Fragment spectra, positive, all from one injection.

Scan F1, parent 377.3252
pk 195.1233 100 C8H19O5+ (loss of C13H26)
pk 377.3250 83 C21H45O5+ (precursor)
pk 133.0870 60
pk 89.0609 14
pk 177.1151 12
pk 271.2629 8 C17H35O2+ (loss of C4H10O3)
pk 181.1277 7
pk 85.1030 7
pk 363.3175 5
pk 125.1476 5
pk 141.1680 5
pk 199.1243 4
pk 375.2555 4
pk 188.0824 4
pk 267.1553 4
pk 121.0688 4
pk 107.0688 4
pk 333.3084 4
pk 359.3397 4
pk 375.3391 4
pk 129.0158 4
pk 197.1241 4
pk 197.1733 4
pk 296.2545 4
pk 99.1171 3
pk 177.1629 3
pk 178.9618 3
pk 125.0606 3
pk 176.1102 3
pk 213.0760 3
pk 275.1583 3
pk 302.1136 3
pk 237.1601 3
pk 295.2596 3
pk 255.2248 3
pk 265.1820 3
Call: Ion C21H45O5+, likely [M+H]+ of C21H44O5; structure open. A better scan would help confirm this. Confidence 0.84. RT 7.1 min.
Candidates for C21H44O5 [M+H]+, with the chance of each: 2-[2-[2-(2-tridecoxyethoxy)ethoxy]ethoxy]ethanol, CCCCCCCCCCCCCOCCOCCOCCOCCO, p=30% | 2-[2-[2-(2-tridecan-6-yloxyethoxy)ethoxy]ethoxy]ethanol, CCCCCCCC(CCCCC)OCCOCCOCCOCCO, p=6% | 2-[2-[2-(2-tridecan-7-yloxyethoxy)ethoxy]ethoxy]ethanol, CCCCCCC(CCCCCC)OCCOCCOCCOCCO, p=5% | 2-[2-[2-(2-tridecan-5-yloxyethoxy)ethoxy]ethoxy]ethanol, CCCCCCCCC(CCCC)OCCOCCOCCOCCO, p=5% | 1-[2-[2-[2-(2-pentoxyethoxy)ethoxy]ethoxy]ethoxy]octane, CCCCCCCCOCCOCCOCCOCCOCCCCC, p=4% | not listed, p=50%

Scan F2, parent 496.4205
pk 479.3941 100 C26H55O7+ (loss of NH3)
pk 496.4206 54 C26H58NO7+ (precursor)
pk 480.3970 29
pk 133.0862 15
pk 283.1766 12 C12H27O7+
pk 177.1106 10
pk 89.0595 7
pk 285.2781 6
pk 481.4033 4
pk 329.3020 4
pk 134.0882 3
Call: Tentatively 3,6,9,12,15,18-Hexaoxadotriacontan-1-ol, CCCCCCCCCCCCCCOCCOCCOCCOCCOCCOCCO or a related isomer (C26H54O7, [M+NH4]+). Likely class: Organooxygen compounds. Confidence 0.67. RT 7.6 min.
Candidates for C26H54O7 [M+NH4]+, with the chance of each: 3,6,9,12,15,18-Hexaoxadotriacontan-1-ol, CCCCCCCCCCCCCCOCCOCCOCCOCCOCCOCCO, p=67% | not listed, p=33%

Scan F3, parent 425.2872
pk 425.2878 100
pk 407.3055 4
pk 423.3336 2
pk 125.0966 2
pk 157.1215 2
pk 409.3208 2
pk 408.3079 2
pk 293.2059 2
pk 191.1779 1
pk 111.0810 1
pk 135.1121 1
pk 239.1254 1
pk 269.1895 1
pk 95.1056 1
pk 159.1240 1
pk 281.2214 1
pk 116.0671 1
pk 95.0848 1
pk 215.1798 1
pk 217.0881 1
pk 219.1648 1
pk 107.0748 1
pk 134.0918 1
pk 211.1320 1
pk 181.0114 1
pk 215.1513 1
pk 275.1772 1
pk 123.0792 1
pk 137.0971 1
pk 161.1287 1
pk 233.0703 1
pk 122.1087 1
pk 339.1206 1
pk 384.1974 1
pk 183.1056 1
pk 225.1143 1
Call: Small ions: 137.0971 C9H13O+, 135.1121 C5H15N2O2+. RT 7.7 min.

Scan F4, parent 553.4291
pk 553.4315 100 C29H61O9+ (precursor)
pk 133.0859 59 C6H13O3+
pk 371.2264 47 C16H35O9+ (loss of C13H26)
pk 177.1131 31 C8H17O4+
pk 271.2645 20 C17H35O2+
pk 551.3458 16
pk 89.0604 14 C4H9O2+
pk 315.2952 9
pk 327.1992 9
pk 283.1745 7 C12H27O7+
pk 221.1354 7
pk 265.1693 6
pk 183.2099 6 C13H27+
pk 367.3151 6
pk 113.1373 5
pk 539.4011 5
pk 465.3753 5
pk 473.3192 5
pk 227.2361 5 C15H31O+
pk 372.2297 5
pk 227.1310 4
pk 137.0964 4 C9H13O+
pk 550.3406 4
pk 239.1452 4 C17H19O+
pk 474.3367 4
pk 111.1223 4
pk 109.0645 4 C7H9O+
pk 521.3456 4
pk 93.0690 4 C7H9+
pk 99.1139 4
pk 466.3853 4
pk 279.2283 3
pk 184.2149 3
pk 487.3329 3
pk 227.2137 3
pk 107.0714 3 C4H11O3+
Call: Ion formula probably C29H61O9+. Likely class: Organooxygen compounds. Confidence 0.69. RT 7.1 min.
Candidates for C29H60O9 [M+H]+, with the chance of each: CCCCCCCCCCCCCOCCOCCOCCOCCOCCOCCOCCOCCO, p=12% | CC(C)CCCCCCCCCCOCCOCCOCCOCCOCCOCCOCCOCCO, p=7% | not listed, p=81%

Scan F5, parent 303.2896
pk 107.0704 100 C4H11O3+ (loss of C14H28)
pk 89.0607 35
pk 303.2879 15 C18H39O3+ (precursor)
pk 267.1588 7
pk 103.0785 6
pk 301.1608 5
pk 284.1336 5
pk 165.0912 5
pk 127.1485 4 C9H19+ (loss of C9H20O3)
pk 191.1268 4
pk 176.0689 4
pk 182.0866 4
pk 111.1192 4
pk 155.1748 4
pk 90.9797 4
pk 85.1045 3
pk 90.0611 3
pk 284.2566 3
pk 108.0767 3
pk 251.1967 3
pk 119.0867 3
Call: Ion C18H39O3+, likely [M+H]+ of C18H38O3; structure open. A better scan would help confirm this. Confidence 0.87. RT 7.7 min.
Candidates for C18H38O3 [M+H]+, with the chance of each: 2-(2-tetradecoxyethoxy)ethanol, CCCCCCCCCCCCCCOCCOCCO, p=41% | not listed, p=59%

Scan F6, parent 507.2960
pk 427.3394 100 C23H48NaO5+ (loss of SO3)
pk 428.3423 18
pk 505.3398 15
pk 507.2910 6
pk 429.3421 5
pk 504.3768 4
pk 321.2366 2
pk 97.0665 2
pk 337.1085 2
pk 491.3716 2
pk 268.1573 2
pk 416.7808 2
pk 460.3134 2
pk 201.1578 2
pk 165.0965 2
pk 465.3735 2
pk 313.2741 2
pk 297.2460 2
pk 473.3806 2
Call: Tentatively CCCCCCCCCCCCCCCOCCOCCOCCOCCOS(=O)(=O)O or a related isomer (C23H48O8S, [M+Na]+). Likely class: Organic sulfuric acids and derivatives. A better scan would help confirm this. Confidence 0.62. RT 7.4 min.
Candidates for C23H48O8S [M+Na]+, with the chance of each: CCCCCCCCCCCCCCCOCCOCCOCCOCCOS(=O)(=O)O, p=62% | not listed, p=38%

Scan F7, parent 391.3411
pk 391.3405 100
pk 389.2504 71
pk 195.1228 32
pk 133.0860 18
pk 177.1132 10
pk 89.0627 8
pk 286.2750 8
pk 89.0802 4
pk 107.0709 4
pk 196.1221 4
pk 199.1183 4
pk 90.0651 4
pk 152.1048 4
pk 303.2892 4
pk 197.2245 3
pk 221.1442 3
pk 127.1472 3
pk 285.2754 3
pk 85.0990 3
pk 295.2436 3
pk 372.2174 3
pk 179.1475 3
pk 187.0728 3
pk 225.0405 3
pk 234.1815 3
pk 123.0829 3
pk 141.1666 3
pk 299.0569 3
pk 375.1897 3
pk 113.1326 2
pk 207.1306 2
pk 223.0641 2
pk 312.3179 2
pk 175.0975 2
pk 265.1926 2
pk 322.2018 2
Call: Ion C22H47O5+, likely [M+H]+ of C22H46O5; structure open. RT 7.6 min.

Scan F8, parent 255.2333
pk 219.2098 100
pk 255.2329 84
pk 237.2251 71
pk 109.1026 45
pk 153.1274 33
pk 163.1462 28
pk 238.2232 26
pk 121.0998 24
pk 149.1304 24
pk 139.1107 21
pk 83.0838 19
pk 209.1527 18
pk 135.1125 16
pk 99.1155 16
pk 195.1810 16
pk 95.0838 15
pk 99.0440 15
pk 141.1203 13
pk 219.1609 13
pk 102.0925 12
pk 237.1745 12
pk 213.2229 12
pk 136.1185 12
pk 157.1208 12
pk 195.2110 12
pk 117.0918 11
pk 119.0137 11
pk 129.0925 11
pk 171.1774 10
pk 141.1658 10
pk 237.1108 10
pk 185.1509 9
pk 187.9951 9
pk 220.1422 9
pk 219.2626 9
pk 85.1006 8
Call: Ion formula probably C16H31O2+. RT 7.4 min.

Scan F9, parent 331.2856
pk 313.2730 100 C19H37O3+ (loss of H2O)
pk 149.0597 90
pk 239.2374 72 C16H31O+ (loss of C3H8O3)
pk 329.1905 17
pk 314.2791 13
pk 109.1028 11
pk 240.2450 10
pk 95.0856 10 C7H11+
pk 83.0864 10 C6H11+
pk 105.0322 9
pk 150.0621 9
pk 257.2480 8 C16H33O2+ (loss of C3H6O2)
pk 221.2256 8 C16H29+ (loss of C3H10O4)
pk 85.1022 6 C6H13+
pk 97.1010 6 C7H13+
pk 81.0705 5 C6H9+
pk 273.1704 5
pk 149.1037 4
pk 131.0842 4
pk 241.2423 4
pk 113.0255 3
pk 210.1199 3
pk 151.1492 3
pk 329.1544 3
pk 315.2789 3
pk 148.8488 3
pk 127.1456 3
pk 123.1187 3
pk 125.0962 3
pk 191.1422 3
pk 275.2583 3
pk 111.1161 3
pk 133.0963 3
pk 314.8768 3
pk 117.0886 2
pk 329.1287 2
Call: Tentatively the lipid MG 16:0 (C19H38O4, [M+H]+). Confidence 0.66. RT 7.4 min.

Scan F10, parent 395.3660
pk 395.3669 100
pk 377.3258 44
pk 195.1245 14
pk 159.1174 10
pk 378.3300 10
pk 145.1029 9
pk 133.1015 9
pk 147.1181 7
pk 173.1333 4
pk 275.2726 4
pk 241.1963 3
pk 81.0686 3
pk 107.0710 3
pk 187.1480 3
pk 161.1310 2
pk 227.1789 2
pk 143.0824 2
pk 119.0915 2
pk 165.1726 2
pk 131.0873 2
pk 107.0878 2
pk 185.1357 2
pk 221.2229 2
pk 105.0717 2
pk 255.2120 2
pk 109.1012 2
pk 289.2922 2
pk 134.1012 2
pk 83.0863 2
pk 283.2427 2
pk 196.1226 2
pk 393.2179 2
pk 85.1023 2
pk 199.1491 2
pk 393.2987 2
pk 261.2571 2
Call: Ion formula probably C29H47+. A better scan would help confirm this. RT 7.3 min.

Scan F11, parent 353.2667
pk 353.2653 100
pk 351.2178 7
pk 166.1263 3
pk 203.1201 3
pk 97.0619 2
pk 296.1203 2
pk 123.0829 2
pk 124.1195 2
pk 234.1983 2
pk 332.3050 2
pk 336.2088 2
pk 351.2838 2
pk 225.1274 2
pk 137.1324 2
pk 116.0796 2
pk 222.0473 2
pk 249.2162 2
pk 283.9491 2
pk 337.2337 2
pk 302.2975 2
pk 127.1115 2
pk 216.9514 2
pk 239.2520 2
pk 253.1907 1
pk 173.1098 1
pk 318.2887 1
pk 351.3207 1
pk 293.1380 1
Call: The ion is C19H38NaO4+. Another ion of the same compound would help confirm this. RT 7.5 min.

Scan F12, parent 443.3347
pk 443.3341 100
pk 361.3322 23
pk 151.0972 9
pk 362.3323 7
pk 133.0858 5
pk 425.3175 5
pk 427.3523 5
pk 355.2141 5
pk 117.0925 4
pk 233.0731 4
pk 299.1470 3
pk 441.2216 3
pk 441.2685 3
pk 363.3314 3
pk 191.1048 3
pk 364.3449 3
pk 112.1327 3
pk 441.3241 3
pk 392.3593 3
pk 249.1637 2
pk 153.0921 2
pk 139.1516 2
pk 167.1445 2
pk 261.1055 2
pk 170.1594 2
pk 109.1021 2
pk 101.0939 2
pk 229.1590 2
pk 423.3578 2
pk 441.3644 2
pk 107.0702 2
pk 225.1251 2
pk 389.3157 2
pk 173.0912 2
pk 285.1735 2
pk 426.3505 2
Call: Ion formula probably C23H48NaO6+. Another ion of the same compound would help confirm this. RT 7.3 min.

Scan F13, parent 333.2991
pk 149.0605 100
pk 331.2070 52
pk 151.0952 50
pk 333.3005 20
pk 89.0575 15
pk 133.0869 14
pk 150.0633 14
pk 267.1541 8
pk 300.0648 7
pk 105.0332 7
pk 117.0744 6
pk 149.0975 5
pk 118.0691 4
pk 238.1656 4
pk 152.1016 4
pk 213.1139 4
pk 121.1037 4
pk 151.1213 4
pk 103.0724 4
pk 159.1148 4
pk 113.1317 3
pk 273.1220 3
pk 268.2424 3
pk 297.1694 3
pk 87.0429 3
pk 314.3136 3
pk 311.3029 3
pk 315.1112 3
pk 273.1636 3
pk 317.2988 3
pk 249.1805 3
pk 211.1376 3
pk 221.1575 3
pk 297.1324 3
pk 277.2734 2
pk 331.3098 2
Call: Ion formula probably C19H41O4+. A better scan would help confirm this. RT 7.3 min.

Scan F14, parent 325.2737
pk 307.2646 100 C20H35O2+ (loss of H2O)
pk 309.2221 14
pk 325.2715 13 C20H37O3+ (precursor)
pk 215.1905 12
pk 308.2618 12
pk 123.1180 11 C9H15+
pk 111.1204 11
pk 191.1427 10
pk 323.2509 10
pk 289.2572 9
pk 207.1913 9
pk 165.1662 9
pk 287.2591 8 C17H35O3+ (loss of C3H2)
pk 109.1027 8 C8H13+
pk 308.3040 7
pk 205.1615 7
pk 153.1249 7
pk 121.1043 7
pk 310.2340 7
pk 107.0804 6
pk 141.1236 6
pk 286.3086 6
pk 323.1870 6
pk 149.1020 6
pk 247.2440 6 C18H31+ (loss of C2H6O3)
pk 97.0651 6 C6H9O+
pk 251.1624 6
pk 165.1295 5
pk 305.2529 5
pk 193.1608 5
pk 163.1497 5 C12H19+ (loss of C8H18O3)
pk 151.1397 5
pk 293.2519 5
pk 153.0699 5
pk 309.2634 5
pk 279.1909 4
Call: Tentatively CC(CCC1C(C)(O)CCC2C(C)(C)CCCC21C)CC(=O)O or a related isomer (C20H36O3, [M+H]+). Confidence 0.58. RT 7.2 min.
Candidates for C20H36O3 [M+H]+, with the chance of each: CC(CCC1C(C)(O)CCC2C(C)(C)CCCC21C)CC(=O)O, p=43% | not listed, p=57%

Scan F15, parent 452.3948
pk 435.3679 100 C24H51O6+ (loss of NH3)
pk 436.3723 26
pk 452.3936 19 C24H54NO6+ (precursor)
pk 133.0871 12
pk 239.1493 6 C10H23O6+
pk 177.1127 5
pk 437.3749 4
pk 89.0600 3
pk 285.2771 3
pk 353.2977 2
Call: Tentatively CCCCCCCCCCCCCCOCCOCCOCCOCCOCCO or a related isomer (C24H50O6, [M+NH4]+). Likely class: Organooxygen compounds. Confidence 0.66. RT 7.6 min.
Candidates for C24H50O6 [M+NH4]+, with the chance of each: CCCCCCCCCCCCCCOCCOCCOCCOCCOCCO, p=66% | not listed, p=34%

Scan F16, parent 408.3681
pk 391.3416 100 C22H47O5+ (loss of NH3)
pk 392.3433 19
pk 195.1222 11 C8H19O5+
pk 133.0859 5
pk 89.0601 5
pk 177.1122 3
pk 107.0708 3
pk 406.3296 3
pk 393.3464 3
Call: Tentatively 2-[2-[2-(2-tetradecoxyethoxy)ethoxy]ethoxy]ethanol, CCCCCCCCCCCCCCOCCOCCOCCOCCO or a related isomer (C22H46O5, [M+NH4]+). Likely class: Organooxygen compounds. Confidence 0.62. RT 7.6 min.
Candidates for C22H46O5 [M+NH4]+, with the chance of each: 2-[2-[2-(2-tetradecoxyethoxy)ethoxy]ethoxy]ethanol, CCCCCCCCCCCCCCOCCOCCOCCOCCO, p=62% | not listed, p=38%

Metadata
Species named by the depositors: Homo sapiens
MS platform: maXis
Preparation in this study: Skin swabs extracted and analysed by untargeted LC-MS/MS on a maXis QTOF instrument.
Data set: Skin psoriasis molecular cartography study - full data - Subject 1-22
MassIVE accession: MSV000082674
